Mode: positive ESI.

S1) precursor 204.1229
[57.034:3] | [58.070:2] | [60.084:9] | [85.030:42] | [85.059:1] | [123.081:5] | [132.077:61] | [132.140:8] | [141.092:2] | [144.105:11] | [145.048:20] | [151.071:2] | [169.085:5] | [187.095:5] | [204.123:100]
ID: Composition C9H18NO4+; not identified further. Eluted at 21 s.

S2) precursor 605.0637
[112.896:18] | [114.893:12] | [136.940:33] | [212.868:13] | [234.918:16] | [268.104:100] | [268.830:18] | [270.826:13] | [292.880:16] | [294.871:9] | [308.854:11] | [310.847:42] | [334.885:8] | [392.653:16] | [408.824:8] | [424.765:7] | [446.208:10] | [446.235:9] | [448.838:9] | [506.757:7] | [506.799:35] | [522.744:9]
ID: Reads as inorganic or metal-containing ion. Eluted at 22 s.

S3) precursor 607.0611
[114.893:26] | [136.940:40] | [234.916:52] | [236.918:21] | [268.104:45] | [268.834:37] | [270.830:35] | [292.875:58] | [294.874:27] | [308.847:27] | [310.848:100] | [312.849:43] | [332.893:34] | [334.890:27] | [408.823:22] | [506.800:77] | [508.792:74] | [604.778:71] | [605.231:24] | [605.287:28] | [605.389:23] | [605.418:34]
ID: Reads as inorganic or metal-containing ion. Eluted at 23 s.

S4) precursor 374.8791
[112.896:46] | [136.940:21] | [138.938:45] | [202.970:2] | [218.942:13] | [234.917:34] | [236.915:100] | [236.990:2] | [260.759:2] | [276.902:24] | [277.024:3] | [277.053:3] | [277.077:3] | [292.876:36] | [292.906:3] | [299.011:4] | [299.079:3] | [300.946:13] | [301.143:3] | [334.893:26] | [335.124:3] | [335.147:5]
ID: Reads as inorganic or metal-containing ion. Eluted at 24 s.

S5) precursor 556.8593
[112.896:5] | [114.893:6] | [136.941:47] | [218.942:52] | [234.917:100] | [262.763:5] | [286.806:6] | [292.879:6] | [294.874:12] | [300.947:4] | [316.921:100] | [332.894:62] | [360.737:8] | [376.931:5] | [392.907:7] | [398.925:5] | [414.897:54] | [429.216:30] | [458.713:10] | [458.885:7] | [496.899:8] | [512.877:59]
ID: Reads as inorganic or metal-containing ion. Eluted at 25 s.

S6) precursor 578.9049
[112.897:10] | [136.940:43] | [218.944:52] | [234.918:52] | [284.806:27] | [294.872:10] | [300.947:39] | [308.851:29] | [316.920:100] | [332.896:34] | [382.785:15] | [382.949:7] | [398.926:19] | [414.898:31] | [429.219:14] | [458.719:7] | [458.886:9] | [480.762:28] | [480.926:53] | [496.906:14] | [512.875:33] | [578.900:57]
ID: Reads as inorganic or metal-containing ion. Eluted at 25 s.

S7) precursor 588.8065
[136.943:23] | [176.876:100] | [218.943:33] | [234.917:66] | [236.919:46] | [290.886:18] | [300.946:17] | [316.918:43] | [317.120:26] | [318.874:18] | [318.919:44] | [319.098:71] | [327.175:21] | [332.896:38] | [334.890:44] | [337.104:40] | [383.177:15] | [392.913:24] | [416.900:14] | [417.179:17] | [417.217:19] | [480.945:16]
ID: Reads as inorganic or metal-containing ion. Eluted at 28 s.

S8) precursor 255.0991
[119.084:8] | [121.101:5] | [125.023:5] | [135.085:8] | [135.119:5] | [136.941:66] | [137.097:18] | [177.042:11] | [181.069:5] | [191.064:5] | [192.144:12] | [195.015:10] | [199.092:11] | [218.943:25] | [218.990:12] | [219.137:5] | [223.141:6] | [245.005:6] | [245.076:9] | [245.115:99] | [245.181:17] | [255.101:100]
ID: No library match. No confident formula. Small ions: 137.097 C9H13O+, 121.101 C9H13+. Eluted at 29 s.

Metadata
Organism: Mus musculus
Sample: material: retinal tissue; genotype: Abca1/Abcg1 double knockout, cone specific; time: 1 year old
Project: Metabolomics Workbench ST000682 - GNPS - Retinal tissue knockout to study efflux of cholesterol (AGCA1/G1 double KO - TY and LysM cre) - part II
Keywords: Metabolomics Workbench, ST000682, MS analysis
Accession: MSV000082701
